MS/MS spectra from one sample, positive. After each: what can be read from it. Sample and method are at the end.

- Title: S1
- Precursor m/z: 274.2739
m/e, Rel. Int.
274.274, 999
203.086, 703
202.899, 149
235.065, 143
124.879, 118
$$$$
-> Tentative composition C16H36NO2+. Much of the strong signal is not assigned to this ion. RT = 69 s Energy setting: 21.

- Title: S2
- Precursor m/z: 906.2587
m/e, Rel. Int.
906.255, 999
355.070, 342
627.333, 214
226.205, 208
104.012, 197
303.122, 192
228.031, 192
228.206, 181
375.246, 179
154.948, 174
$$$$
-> Reads as siloxane background ion. A better scan would help confirm this. RT = 69 s Energy setting: 21.

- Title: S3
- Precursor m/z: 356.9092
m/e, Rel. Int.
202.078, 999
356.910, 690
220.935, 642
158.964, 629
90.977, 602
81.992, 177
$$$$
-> Reads as inorganic or metal-containing ion. RT = 70 s Energy setting: 21.

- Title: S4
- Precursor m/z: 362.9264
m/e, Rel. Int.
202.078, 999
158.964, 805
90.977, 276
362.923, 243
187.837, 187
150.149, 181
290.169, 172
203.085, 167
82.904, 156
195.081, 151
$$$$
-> Probably not a sample metabolite as such: salt cluster ion, C5H5O10Na6+. RT = 70 s Energy setting: 21.

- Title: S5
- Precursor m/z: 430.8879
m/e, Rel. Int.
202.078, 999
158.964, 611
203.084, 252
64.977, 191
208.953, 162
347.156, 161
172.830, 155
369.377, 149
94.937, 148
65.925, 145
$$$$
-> Reads as inorganic or metal-containing ion. A better scan would help confirm this. The spectrum may be mixed. RT = 70 s Energy setting: 21.

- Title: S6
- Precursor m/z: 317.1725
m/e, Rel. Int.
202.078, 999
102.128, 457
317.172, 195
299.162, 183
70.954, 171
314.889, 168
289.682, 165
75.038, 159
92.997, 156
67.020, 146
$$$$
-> Mass differences fit H2O to 299.162. RT = 71 s Energy setting: 21.

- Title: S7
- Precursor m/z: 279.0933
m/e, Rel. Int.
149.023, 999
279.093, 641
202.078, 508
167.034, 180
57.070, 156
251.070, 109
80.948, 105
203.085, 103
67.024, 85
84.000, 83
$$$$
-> Tentative composition C18H16OP+. This spectrum alone may not be enough to confirm it. The spectrum may be mixed. RT = 71 s Energy setting: 21.

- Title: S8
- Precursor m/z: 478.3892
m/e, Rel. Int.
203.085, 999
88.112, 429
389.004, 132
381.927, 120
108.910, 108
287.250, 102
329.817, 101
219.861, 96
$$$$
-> Tentative composition C29H52NO4+. RT = 72 s Energy setting: 21.

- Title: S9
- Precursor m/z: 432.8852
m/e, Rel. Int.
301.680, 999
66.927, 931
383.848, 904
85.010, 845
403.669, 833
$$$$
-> Reads as inorganic or metal-containing ion. RT = 72 s Energy setting: 21.

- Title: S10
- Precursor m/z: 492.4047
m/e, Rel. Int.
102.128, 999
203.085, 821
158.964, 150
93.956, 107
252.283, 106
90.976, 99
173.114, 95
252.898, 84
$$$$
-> Tentative composition C30H54NO4+. A better scan would help confirm this. RT = 73 s Energy setting: 21.

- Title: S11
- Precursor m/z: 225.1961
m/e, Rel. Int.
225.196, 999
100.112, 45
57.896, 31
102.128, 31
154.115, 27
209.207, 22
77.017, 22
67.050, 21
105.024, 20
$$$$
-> [M+H]+ of C13H24N2O; best candidate, uncertain: Dicyclohexylurea, O=C(NC1CCCCC1)NC1CCCCC1. RT = 73 s Energy setting: 21.

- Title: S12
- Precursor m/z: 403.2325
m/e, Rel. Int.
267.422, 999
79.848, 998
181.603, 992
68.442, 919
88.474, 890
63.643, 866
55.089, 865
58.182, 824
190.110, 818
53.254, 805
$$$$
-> Tentative composition C20H35O8+. A better scan would help confirm this. Much of the strong signal is not assigned to this ion. RT = 74 s Energy setting: 21.

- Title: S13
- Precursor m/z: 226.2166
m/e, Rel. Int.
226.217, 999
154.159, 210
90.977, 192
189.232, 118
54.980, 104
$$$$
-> Tentative composition C14H28NO+. A better scan would help confirm this. RT = 74 s Energy setting: 21.

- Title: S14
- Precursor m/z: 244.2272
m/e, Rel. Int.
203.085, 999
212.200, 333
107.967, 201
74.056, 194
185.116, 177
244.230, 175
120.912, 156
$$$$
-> Tentative composition C14H30NO2+. A better scan would help confirm this. Much of the strong signal is not assigned to this ion. RT = 75 s Energy setting: 21.

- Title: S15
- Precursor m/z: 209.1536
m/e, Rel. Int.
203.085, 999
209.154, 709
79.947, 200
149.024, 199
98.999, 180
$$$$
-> Tentative composition C13H21O2+. The spectrum may be mixed. RT = 75 s Energy setting: 21.

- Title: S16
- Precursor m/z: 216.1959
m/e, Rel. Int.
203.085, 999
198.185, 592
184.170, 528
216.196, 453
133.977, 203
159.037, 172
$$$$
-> C12H26NO2+; most likely C12H25NO2 as [M+H]+. No structure assigned. RT = 76 s Energy setting: 21.

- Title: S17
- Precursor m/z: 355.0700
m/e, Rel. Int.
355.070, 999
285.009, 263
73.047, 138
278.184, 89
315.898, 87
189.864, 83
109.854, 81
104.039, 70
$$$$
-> Reads as siloxane background ion. A better scan would help confirm this. RT = 77 s Energy setting: 21.

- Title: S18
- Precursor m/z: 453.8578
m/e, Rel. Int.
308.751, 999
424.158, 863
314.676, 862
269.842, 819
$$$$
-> Reads as inorganic or metal-containing ion. RT = 78 s Energy setting: 21.

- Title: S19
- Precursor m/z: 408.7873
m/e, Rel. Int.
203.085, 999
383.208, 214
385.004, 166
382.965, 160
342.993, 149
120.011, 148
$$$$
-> Reads as inorganic or metal-containing ion. A better scan would help confirm this. RT = 78 s Energy setting: 21.

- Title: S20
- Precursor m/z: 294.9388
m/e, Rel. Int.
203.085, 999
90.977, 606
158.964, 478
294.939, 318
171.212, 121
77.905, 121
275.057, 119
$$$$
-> Probably not a sample metabolite as such: salt cluster ion, C4O4F6Na3+. RT = 79 s Energy setting: 21.

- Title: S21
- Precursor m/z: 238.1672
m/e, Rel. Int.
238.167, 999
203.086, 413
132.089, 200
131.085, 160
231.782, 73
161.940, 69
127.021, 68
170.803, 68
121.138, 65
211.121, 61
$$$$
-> Composition C18H21+; not identified further. What was isolated is the M+1 isotope of that ion. RT = 80 s Energy setting: 21.

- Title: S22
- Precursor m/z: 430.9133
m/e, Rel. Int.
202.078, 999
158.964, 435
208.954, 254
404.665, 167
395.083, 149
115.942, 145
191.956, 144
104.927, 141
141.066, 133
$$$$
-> Reads as inorganic or metal-containing ion. RT = 83 s Energy setting: 21.

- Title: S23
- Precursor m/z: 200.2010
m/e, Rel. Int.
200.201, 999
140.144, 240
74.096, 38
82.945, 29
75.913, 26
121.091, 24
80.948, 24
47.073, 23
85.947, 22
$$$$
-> C12H26NO+; most likely C12H25NO as [M+H]+. No structure assigned. A better scan would help confirm this. RT = 85 s Energy setting: 21.
Annotated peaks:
- 74.096: C4H12N+
- 140.144: C9H18N+ loss of C3H8O
- 200.201: C12H26NO+ (precursor)

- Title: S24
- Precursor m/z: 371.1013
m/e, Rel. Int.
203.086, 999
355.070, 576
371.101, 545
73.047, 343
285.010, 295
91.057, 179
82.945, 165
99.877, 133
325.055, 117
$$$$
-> Reads as siloxane background ion. RT = 85 s Energy setting: 21.

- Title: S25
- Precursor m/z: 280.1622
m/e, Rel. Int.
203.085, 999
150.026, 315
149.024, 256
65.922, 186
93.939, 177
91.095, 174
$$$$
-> Composition C16H23O4+; not identified further. What was isolated is the M+1 isotope of that ion. RT = 85 s Energy setting: 21.

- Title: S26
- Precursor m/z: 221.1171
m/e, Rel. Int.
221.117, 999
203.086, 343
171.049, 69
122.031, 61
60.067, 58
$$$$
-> Tentative composition C13H17O3+. A better scan would help confirm this. RT = 86 s Energy setting: 21.

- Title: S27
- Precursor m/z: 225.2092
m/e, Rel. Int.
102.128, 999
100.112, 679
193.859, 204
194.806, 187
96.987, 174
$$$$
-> No confident match or formula. The spectrum may be mixed. RT = 86 s Energy setting: 21.

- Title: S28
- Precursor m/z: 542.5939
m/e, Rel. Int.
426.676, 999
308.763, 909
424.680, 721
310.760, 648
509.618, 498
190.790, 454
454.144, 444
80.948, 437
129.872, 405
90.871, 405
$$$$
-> Reads as inorganic or metal-containing ion. RT = 87 s Energy setting: 21.

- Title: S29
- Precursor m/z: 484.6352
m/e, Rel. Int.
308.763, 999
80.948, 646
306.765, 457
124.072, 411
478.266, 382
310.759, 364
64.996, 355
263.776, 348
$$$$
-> Reads as inorganic or metal-containing ion. RT = 87 s Energy setting: 21.

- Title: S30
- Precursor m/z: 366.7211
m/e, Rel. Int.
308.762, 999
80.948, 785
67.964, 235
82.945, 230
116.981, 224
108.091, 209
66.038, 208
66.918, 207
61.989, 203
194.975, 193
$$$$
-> Reads as inorganic or metal-containing ion. RT = 87 s Energy setting: 21.

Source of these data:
Species: Homo sapiens; human cytomegalovirus
Instrument: Thermo Orbitrap Exploris 240
Preparation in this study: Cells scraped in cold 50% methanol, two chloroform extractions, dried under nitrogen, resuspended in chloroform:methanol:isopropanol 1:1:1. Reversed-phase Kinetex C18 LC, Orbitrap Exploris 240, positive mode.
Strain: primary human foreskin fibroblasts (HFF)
Material: cultured primary fibroblast cells
Time: 72 hours post infection
Method: positive mode, reversed phase C18
Dose: 100 ug/mL
Treatment: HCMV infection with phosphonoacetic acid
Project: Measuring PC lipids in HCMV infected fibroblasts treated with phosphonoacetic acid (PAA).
